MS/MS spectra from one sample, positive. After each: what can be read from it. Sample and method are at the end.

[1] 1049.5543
275.1000 0.03
297.1219 0.03
323.2664 0.03
355.2936 0.04
356.2915 0.03
368.2817 0.05
424.3062 0.05
431.1530 0.04
449.1662 0.04
451.3174 0.04
458.1569 0.02
469.3369 0.04
470.3269 0.03
471.3451 0.03
476.1771 0.03
495.1835 0.03
520.3524 0.04
521.2989 0.04
531.3525 0.03
535.3373 0.04
647.3822 0.03
681.3870 0.03
692.4024 0.03
1031.5481 0.09 <C48H75N10O15+ (loss of H2O)>
1032.5287 0.10 <C48H74N9O16+ (loss of NH3)>
1033.5286 0.06
1034.5168 0.03
1049.5476 1.00 <C48H77N10O16+ (precursor)>
Call: Ion formula probably C48H77N10O16+. Retention 1034 s.
Chance of each structure for C48H76N10O16 [M+H]+: Bacillopeptin C, CC(C)CCCCCCCCCCC1CC(=O)NC(CC(N)=O)C(=O)NC(Cc2ccc(O)cc2)C(=O)NC(CC(N)=O)C(=O)NC(CO)C(=O)NC(CCC(=O)O)C(=O)NC(CO)C(=O)NC(C(C)O)C(=O)N1, p=29%; none of these, p=71%

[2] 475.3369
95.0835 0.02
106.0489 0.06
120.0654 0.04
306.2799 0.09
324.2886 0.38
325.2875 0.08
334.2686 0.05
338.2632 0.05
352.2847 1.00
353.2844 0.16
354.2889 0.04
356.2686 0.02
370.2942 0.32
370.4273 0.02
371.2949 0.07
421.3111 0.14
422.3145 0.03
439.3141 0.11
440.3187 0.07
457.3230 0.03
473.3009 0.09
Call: Mass differences fit 2 H2O to 439.3141. Fragments with one fitting formula: 106.0489 C3H8NO3+. Retention 1043 s.

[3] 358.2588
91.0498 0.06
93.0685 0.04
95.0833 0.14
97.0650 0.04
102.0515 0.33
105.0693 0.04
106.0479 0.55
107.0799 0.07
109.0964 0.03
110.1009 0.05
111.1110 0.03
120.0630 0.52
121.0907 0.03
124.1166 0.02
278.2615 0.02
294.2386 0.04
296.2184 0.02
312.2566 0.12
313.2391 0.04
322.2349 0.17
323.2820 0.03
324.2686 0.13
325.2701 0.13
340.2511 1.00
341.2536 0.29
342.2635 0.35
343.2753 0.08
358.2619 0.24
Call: Ion formula probably C19H36NO5+. Retention 1046 s.

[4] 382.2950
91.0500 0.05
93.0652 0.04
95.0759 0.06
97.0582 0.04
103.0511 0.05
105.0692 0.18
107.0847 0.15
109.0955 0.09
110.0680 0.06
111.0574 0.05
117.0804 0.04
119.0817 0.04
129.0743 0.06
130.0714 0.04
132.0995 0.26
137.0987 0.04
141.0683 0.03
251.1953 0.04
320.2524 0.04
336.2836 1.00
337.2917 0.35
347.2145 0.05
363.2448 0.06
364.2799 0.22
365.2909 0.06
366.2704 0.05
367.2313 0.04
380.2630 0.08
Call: Ion formula probably C22H40NO4+. Retention 1050 s.

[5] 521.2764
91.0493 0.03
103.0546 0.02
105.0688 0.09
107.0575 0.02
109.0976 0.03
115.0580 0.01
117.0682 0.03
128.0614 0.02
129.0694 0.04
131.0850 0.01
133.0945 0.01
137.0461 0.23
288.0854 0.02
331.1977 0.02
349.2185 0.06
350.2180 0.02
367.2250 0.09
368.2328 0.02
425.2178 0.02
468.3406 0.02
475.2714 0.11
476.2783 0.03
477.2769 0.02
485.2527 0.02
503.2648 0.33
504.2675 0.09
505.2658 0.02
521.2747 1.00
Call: Mass differences fit H2O to 503.2648, CH2O2 to 475.2714. Tentative formulas, best first: C29H37N4O5+ (93% of fragment height); C32H38N2NaO3+ (97% of fragment height). Retention 1051 s.

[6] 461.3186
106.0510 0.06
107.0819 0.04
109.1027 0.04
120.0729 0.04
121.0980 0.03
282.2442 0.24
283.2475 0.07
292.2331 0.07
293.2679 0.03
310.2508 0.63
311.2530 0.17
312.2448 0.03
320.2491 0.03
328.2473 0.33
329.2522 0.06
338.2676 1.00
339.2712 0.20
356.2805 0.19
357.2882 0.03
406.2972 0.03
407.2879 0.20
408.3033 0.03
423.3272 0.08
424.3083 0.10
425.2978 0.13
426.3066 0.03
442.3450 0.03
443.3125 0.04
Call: Mass differences fit 2 H2O to 425.2978, 3 H2O to 407.2879. Retention 1054 s.

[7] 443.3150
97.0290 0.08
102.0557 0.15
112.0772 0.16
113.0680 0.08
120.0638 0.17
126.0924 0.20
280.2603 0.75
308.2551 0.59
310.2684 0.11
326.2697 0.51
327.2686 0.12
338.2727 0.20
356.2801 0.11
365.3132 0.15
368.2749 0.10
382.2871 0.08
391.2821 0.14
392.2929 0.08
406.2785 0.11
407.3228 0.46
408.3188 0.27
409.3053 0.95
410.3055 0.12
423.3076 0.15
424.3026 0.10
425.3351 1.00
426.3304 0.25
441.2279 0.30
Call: Mass differences fit HF to 423.3076. Fragments with one fitting formula: 126.0924 C7H12NO+, 120.0638 C4H10NO3+, 102.0557 C4H8NO2+. Retention 1055 s.

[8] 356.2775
95.0812 0.09
97.0598 0.06
102.0534 0.41 <C4H8NO2+>
103.0515 0.13
105.0784 0.09
106.0497 0.06 <C3H8NO3+>
109.0859 0.09
118.0570 0.07
120.0674 0.28
273.2319 0.09
281.1771 0.06
282.2180 0.07
285.1745 0.07
294.2399 0.23 <C18H32NO2+ (loss of C2H6O2)>
295.2885 0.06
297.2346 0.06
312.2462 0.10
314.2747 0.06
321.1010 0.06
322.2571 0.11
323.3119 0.06
337.1518 0.06
338.2901 0.10
338.4201 0.07
340.2436 1.00 <C19H34NO4+ (loss of CH4)>
341.2627 0.19
354.1813 0.06
356.2747 0.12 <C20H38NO4+ (precursor)>
Call: Ion formula probably C20H38NO4+. This scan alone may not settle the call. Retention 1056 s.

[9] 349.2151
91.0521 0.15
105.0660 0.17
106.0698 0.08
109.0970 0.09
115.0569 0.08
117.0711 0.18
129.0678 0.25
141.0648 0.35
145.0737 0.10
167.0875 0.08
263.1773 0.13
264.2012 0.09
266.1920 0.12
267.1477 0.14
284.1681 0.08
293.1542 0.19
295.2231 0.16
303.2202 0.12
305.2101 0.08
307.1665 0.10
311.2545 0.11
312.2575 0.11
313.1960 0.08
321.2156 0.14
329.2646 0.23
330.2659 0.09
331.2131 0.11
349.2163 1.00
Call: Mass differences fit CO to 321.2156, C3H6 to 307.1665. Retention 1061 s.

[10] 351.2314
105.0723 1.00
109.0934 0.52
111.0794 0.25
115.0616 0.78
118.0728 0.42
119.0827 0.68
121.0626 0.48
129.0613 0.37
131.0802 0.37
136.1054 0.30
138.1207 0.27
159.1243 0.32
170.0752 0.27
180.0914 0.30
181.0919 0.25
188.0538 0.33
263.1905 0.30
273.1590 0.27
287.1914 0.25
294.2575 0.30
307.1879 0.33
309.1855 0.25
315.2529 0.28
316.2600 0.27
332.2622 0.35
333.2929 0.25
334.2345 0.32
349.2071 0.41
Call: Mass differences fit HCl to 315.2529, C3H6 to 309.1855. Retention 1065 s.

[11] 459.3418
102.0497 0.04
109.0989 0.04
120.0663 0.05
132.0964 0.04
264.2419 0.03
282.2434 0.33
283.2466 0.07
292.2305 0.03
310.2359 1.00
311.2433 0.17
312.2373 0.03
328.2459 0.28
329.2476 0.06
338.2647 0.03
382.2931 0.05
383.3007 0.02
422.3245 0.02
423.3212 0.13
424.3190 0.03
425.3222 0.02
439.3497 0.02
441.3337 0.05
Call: Mass differences fit 2 H2O to 423.3212. Tentative formulas, best first: C24H47N2O6+ (82% of fragment height). Retention 1066 s.

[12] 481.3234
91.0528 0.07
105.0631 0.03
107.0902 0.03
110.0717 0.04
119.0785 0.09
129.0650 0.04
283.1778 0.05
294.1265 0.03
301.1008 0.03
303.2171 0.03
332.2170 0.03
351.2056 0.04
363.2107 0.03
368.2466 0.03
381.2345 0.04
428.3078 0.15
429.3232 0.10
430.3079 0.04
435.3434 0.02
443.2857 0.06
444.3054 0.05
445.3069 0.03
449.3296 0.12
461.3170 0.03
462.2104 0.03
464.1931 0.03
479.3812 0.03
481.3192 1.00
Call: Mass differences fit HF to 461.3170. Retention 1068 s.

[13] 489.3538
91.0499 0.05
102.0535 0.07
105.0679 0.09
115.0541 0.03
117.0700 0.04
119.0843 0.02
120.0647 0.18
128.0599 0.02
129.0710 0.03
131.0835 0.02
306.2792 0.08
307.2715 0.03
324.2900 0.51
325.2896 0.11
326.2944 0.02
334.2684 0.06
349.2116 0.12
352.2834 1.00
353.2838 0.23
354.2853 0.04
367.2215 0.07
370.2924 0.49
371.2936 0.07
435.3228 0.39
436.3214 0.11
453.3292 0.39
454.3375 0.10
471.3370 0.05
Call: Mass differences fit 2 H2O to 453.3292, 3 H2O to 435.3228. Fragments with one fitting formula: 120.0647 C4H10NO3+, 102.0535 C4H8NO2+. Tentative formulas, best first: C25H49N2O7+ (88% of fragment height). Retention 1069 s.

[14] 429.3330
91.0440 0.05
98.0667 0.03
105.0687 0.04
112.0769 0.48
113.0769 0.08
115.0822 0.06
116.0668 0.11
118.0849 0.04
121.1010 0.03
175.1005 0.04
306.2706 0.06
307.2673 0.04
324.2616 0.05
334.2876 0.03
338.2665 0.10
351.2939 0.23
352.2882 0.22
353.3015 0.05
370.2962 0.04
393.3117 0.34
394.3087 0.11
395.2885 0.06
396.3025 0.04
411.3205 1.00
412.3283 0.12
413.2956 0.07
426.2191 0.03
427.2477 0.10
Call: Mass differences fit H2O to 411.3205, 2 H2O to 393.3117. Fragments with one fitting formula: 112.0769 C6H10NO+. Retention 1070 s.

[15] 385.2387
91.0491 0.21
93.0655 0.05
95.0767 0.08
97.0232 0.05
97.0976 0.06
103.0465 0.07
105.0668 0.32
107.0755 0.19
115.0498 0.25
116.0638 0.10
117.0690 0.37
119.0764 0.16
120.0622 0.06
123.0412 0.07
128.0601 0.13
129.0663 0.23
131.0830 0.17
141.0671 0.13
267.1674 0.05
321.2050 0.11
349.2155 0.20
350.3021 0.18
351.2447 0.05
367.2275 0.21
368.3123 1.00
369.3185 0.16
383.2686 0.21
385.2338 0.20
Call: Mass differences fit H2O to 367.2275, 2 H2O to 349.2155. Retention 1073 s.

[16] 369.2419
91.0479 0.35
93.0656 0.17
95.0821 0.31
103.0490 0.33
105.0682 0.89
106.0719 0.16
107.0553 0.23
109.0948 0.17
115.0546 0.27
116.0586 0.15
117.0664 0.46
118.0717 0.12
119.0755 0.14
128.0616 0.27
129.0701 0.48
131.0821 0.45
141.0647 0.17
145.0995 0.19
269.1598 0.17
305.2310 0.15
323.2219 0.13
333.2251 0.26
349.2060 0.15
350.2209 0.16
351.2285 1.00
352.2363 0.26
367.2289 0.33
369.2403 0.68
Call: Ion formula probably C24H33O3+. Retention 1076 s.

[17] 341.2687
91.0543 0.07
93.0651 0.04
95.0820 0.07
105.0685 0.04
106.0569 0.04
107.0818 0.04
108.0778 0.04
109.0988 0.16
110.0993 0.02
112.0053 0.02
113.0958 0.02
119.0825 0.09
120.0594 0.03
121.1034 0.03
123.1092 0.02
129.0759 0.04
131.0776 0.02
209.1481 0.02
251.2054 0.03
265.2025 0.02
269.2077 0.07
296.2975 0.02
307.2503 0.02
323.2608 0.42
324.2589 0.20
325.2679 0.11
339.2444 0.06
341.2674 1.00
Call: Ion formula probably C20H37O4+. Retention 1079 s.

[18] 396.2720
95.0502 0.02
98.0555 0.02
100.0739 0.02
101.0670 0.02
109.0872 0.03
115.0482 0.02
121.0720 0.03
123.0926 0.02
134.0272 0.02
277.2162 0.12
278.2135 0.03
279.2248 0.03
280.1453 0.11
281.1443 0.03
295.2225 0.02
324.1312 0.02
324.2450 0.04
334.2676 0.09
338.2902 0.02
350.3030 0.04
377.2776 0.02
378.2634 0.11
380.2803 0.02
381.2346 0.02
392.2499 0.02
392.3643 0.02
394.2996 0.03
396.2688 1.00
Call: Composition C20H39NNaO5+; not identified further. Another ion of the same compound would help confirm this. Retention 1083 s.

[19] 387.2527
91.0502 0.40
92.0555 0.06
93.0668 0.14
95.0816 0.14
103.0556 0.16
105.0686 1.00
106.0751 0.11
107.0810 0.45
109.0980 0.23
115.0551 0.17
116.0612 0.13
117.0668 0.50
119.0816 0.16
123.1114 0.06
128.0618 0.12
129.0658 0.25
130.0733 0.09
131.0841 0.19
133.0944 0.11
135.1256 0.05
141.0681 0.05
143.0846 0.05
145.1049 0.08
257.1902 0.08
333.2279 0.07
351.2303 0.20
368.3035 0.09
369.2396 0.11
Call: C24H35O4+; most likely C24H34O4 as [M+H]+. No structure assigned. Some main peaks are unassigned, so the spectrum may be mixed. Retention 1084 s.

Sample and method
Organism: Bacillus velezensis
Instrument: micrOTOF-Q II
Preparation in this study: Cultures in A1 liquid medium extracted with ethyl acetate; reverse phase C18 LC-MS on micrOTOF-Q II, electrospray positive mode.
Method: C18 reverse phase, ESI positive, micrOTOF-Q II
Medium: A1 liquid medium
Material: bacterial culture extract
Insecticidal activity class: C
Extract: ethyl acetate
Data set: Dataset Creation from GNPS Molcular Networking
